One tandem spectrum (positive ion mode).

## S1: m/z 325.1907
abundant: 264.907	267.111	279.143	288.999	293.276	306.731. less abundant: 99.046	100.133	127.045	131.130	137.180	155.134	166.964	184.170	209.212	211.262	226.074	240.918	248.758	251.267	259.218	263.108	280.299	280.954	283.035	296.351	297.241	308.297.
Fragments with one fitting formula: 131.130 C5H15N4+. No confident formula. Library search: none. tR 3.3 min.

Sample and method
Organism or sample type: Homo sapiens
Study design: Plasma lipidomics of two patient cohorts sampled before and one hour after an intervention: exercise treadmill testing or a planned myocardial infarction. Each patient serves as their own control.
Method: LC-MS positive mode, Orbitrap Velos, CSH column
Material: plasma
Extract: modified Folch chloroform/methanol
Data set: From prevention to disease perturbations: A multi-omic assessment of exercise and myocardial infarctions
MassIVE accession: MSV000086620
